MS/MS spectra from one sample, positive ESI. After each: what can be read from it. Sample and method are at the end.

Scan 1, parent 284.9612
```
#1 125.000=12
#2 160.976=8
#3 175.172=4
#4 186.992=20
#5 203.919=4
#6 204.003=23
#7 222.969=100
#8 248.985=5 (C6H12Cl2O4P+)
#9 256.902=4
```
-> Tentatively Tris(2-chloroethyl) phosphate, O=P(OCCCl)(OCCCl)OCCCl (C6H12Cl3O4P, [M+H]+). A better scan would help confirm this. Estimated probability 0.55. RT = 31.7 min.
Possible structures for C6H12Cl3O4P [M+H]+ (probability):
- Tris(2-chloroethyl) phosphate, O=P(OCCCl)(OCCCl)OCCCl, p=55%
- something else, p=45%

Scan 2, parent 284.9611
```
#1 101.000=4 (H6O4P+)
#2 125.000=9
#3 160.976=13
#4 186.992=22
#5 195.219=4
#6 201.182=6
#7 204.006=21
#8 222.969=100
#9 256.906=5
#10 256.975=6
#11 257.070=5
```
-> Tentatively Tris(2-chloroethyl) phosphate, O=P(OCCCl)(OCCCl)OCCCl (C6H12Cl3O4P, [M+H]+). A better scan would help confirm this. Estimated probability 0.56. RT = 31.8 min.
Possible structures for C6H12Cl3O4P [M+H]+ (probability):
- Tris(2-chloroethyl) phosphate, O=P(OCCCl)(OCCCl)OCCCl, p=56%
- something else, p=44%

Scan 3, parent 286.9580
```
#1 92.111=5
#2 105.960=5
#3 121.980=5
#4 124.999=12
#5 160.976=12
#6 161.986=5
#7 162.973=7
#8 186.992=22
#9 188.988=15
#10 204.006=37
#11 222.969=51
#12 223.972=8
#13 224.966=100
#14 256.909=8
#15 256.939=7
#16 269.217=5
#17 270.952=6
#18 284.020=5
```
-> Reads as inorganic or metal-containing ion. Estimated probability 0.80. RT = 31.8 min

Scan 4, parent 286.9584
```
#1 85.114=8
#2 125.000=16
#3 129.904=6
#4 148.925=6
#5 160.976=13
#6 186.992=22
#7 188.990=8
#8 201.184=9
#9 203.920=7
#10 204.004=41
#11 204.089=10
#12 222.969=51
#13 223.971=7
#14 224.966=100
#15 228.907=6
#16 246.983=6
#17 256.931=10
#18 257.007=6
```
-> Best ion formula, uncertain: C6H13Cl3O4P+. What was isolated is the M+2 isotope of that ion. RT = 31.9 min

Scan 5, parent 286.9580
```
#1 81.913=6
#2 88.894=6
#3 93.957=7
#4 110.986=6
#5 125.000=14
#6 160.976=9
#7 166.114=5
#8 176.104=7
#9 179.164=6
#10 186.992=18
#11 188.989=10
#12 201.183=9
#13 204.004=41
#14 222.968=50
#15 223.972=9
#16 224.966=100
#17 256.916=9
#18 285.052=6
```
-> Reads as inorganic or metal-containing ion. Estimated probability 0.80. RT = 31.9 min

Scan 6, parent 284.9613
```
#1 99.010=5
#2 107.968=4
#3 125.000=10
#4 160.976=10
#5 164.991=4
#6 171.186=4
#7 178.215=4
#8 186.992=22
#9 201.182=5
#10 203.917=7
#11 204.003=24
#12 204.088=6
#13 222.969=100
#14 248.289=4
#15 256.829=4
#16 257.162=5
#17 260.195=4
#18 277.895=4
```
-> Tentatively Tris(2-chloroethyl) phosphate, O=P(OCCCl)(OCCCl)OCCCl (C6H12Cl3O4P, [M+H]+). Class: Organic phosphoric acids and derivatives. Estimated probability 0.61. RT = 32.0 min.
Possible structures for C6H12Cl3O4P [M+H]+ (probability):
- Tris(2-chloroethyl) phosphate, O=P(OCCCl)(OCCCl)OCCCl, p=61%
- something else, p=39%

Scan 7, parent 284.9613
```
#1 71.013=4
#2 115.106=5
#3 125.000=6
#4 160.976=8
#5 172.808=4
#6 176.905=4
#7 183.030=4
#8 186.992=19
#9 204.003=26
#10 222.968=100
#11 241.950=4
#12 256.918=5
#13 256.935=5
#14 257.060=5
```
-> Tentatively Tris(2-chloroethyl) phosphate, O=P(OCCCl)(OCCCl)OCCCl (C6H12Cl3O4P, [M+H]+). A better scan would help confirm this. Estimated probability 0.57. RT = 32.0 min.
Possible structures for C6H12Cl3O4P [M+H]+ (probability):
- Tris(2-chloroethyl) phosphate, O=P(OCCCl)(OCCCl)OCCCl, p=57%
- something else, p=43%

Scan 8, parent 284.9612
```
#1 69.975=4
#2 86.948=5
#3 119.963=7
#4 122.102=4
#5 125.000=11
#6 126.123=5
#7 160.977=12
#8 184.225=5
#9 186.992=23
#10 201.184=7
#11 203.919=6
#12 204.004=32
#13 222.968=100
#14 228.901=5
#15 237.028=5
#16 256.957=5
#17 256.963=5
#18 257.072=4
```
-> Tentatively Tris(2-chloroethyl) phosphate, O=P(OCCCl)(OCCCl)OCCCl (C6H12Cl3O4P, [M+H]+). A better scan would help confirm this. Estimated probability 0.57. RT = 32.1 min.
Possible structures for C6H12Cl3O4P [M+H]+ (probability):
- Tris(2-chloroethyl) phosphate, O=P(OCCCl)(OCCCl)OCCCl, p=57%
- something else, p=43%

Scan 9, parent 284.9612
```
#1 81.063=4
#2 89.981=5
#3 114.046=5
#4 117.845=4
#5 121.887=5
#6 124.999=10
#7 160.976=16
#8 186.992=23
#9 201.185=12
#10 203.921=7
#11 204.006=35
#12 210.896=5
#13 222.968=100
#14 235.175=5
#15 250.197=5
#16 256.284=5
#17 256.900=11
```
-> [M+H]+ of C6H12Cl3O4P, probably Tris(2-chloroethyl) phosphate, O=P(OCCCl)(OCCCl)OCCCl. Class: Organic phosphoric acids and derivatives. A better scan would help confirm this. Estimated probability 0.78. RT = 32.2 min.
Possible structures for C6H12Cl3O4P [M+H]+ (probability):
- Tris(2-chloroethyl) phosphate, O=P(OCCCl)(OCCCl)OCCCl, p=78%
- something else, p=22%

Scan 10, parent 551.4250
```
#1 175.148=17 (C13H19+)
#2 183.117=10 (C14H15+)
#3 204.007=35
#4 211.149=14 (C16H19+)
#5 283.206=14 (C20H27O+)
#6 321.258=11 (C24H33+)
#7 333.258=12 (C25H33+)
#8 345.258=33 (C26H33+)
#9 359.274=10 (C27H35+)
#10 389.275=12
#11 397.289=20 (C30H37+)
#12 411.304=20 (C31H39+)
#13 429.315=33 (C31H41O+)
#14 449.117=17
#15 459.362=26 (C33H47O+)
#16 471.364=10
#17 495.362=28 (C36H47O+)
#18 533.414=100 (C40H53+)
```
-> Ion C40H55O+, likely [M+H]+ of C40H54O; structure open. Class: Prenol lipids. Estimated probability 0.86. RT = 36.0 min

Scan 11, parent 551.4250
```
#1 175.148=14 (C13H19+)
#2 197.132=14 (C15H17+)
#3 204.008=38
#4 223.148=12 (C17H19+)
#5 265.195=16 (C20H25+)
#6 267.211=12 (C20H27+)
#7 283.205=17 (C20H27O+)
#8 345.258=33 (C26H33+)
#9 359.275=22
#10 389.273=14
#11 397.289=15 (C30H37+)
#12 411.304=23 (C31H39+)
#13 429.315=37 (C31H41O+)
#14 457.344=14
#15 459.362=27 (C33H47O+)
#16 495.361=32 (C36H47O+)
#17 533.414=100 (C40H53+)
#18 534.418=24
```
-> Best ion formula, uncertain: C40H55O+. Class: Prenol lipids. Estimated probability 0.69. RT = 36.0 min.
Possible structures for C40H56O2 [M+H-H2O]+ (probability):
- Lutein, CC(C=CC=C(C)C=CC1=C(C)CC(O)CC1(C)C)=CC=CC=C(C)C=CC=C(C)C=CC1C(C)=CC(O)CC1(C)C, p=25%
- something else, p=75%

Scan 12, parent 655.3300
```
#1 204.006=10
#2 347.095=9 (C12H20NaO10+)
#3 405.138=16 (C15H26NaO11+)
#4 449.071=5
#5 492.265=13
#6 493.278=100 (C25H42NaO8+)
#7 494.281=20
```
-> Best ion formula, uncertain: C31H52NaO13+. Estimated probability 0.79. RT = 36.6 min

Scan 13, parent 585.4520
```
#1 204.011=14
#2 294.070=4
#3 309.243=5 (C19H33O3+)
#4 449.098=6
#5 461.330=4
#6 475.342=6 (C29H47O5+)
#7 475.394=6 (C34H51O+)
#8 493.405=39 (C34H53O2+)
#9 494.409=9
#10 501.359=5
#11 511.416=17 (C34H55O3+)
#12 512.420=4
#13 515.375=5
#14 567.441=100 (C37H59O4+)
#15 568.445=18
```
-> Best ion formula, uncertain: C37H61O5+. RT = 37.1 min

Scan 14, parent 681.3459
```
#1 204.010=5
#2 347.095=8 (C12H20NaO10+)
#3 405.138=12 (C15H26NaO11+)
#4 519.294=100 (C27H44NaO8+)
#5 520.297=23
```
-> Best ion formula, uncertain: C33H54NaO13+. Estimated probability 0.58. RT = 37.3 min

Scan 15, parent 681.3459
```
#1 204.005=9
#2 347.096=8 (C12H20NaO10+)
#3 405.138=13 (C15H26NaO11+)
#4 519.294=100 (C27H44NaO8+)
#5 520.297=29
```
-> Best ion formula, uncertain: C33H54NaO13+. Estimated probability 0.58. RT = 37.4 min

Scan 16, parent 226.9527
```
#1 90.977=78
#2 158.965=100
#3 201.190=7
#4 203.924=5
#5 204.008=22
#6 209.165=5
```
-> Probably not a sample metabolite as such: salt cluster ion, C3HO4F3Na3+. Estimated probability 0.97. RT = 37.7 min

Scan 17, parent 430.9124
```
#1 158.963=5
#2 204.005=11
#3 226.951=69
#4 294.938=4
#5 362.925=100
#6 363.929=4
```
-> Reads as inorganic or metal-containing ion. Estimated probability 0.80. RT = 37.9 min

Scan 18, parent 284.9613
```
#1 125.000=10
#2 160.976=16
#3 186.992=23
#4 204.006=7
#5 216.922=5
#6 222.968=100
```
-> Tentatively Tris(2-chloroethyl) phosphate, O=P(OCCCl)(OCCCl)OCCCl or a related isomer (C6H12Cl3O4P, [M+H]+). Estimated probability 0.55. RT = 38.0 min.
Possible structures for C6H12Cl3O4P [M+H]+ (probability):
- Tris(2-chloroethyl) phosphate, O=P(OCCCl)(OCCCl)OCCCl, p=42%
- something else, p=58%

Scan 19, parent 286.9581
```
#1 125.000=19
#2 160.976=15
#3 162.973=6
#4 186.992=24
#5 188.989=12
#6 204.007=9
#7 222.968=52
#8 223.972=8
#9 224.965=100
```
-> Best ion formula, uncertain: C6H13Cl3O4P+. What was isolated is the M+2 isotope of that ion. RT = 38.1 min

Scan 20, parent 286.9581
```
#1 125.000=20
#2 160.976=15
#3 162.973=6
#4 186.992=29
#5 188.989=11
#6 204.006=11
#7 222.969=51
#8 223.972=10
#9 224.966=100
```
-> Best ion formula, uncertain: C6H13Cl3O4P+. What was isolated is the M+2 isotope of that ion. RT = 38.2 min

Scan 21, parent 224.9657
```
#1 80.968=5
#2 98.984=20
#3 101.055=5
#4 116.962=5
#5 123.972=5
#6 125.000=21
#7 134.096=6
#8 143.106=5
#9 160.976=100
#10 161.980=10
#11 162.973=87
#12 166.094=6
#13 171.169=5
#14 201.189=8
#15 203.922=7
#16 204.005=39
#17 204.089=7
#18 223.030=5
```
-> Reads as inorganic or metal-containing ion. Estimated probability 0.80. RT = 38.3 min

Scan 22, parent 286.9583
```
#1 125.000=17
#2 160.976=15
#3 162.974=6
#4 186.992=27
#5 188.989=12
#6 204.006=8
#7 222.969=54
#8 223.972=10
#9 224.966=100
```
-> Best ion formula, uncertain: C6H13Cl3O4P+. What was isolated is the M+2 isotope of that ion. Estimated probability 0.84. RT = 38.3 min

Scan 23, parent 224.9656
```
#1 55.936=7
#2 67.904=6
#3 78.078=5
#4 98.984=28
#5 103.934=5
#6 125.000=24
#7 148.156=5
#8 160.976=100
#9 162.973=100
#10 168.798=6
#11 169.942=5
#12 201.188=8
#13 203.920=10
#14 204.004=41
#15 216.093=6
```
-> Reads as inorganic or metal-containing ion. Estimated probability 0.80. RT = 38.3 min

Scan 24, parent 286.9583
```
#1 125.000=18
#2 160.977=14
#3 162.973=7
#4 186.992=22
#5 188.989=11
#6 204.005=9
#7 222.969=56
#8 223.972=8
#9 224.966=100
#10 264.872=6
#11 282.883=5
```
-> Best ion formula, uncertain: C6H13Cl3O4P+. What was isolated is the M+2 isotope of that ion. RT = 38.4 min

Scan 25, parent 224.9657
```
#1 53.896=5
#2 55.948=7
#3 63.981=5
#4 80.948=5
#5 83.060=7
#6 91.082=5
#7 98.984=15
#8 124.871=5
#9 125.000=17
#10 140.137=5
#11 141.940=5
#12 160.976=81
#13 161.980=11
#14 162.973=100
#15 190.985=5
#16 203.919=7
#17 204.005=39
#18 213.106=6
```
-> Reads as inorganic or metal-containing ion. Estimated probability 0.80. RT = 38.4 min

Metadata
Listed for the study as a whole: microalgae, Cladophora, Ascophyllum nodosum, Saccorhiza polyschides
Acquired on: LTQ Orbitrap
Study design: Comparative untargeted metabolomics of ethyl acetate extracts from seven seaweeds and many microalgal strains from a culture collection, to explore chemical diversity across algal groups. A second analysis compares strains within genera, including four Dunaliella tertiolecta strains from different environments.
Sample: material: microalgal culture extract; extract: ethyl acetate; strain: CCAP 233-1
Title: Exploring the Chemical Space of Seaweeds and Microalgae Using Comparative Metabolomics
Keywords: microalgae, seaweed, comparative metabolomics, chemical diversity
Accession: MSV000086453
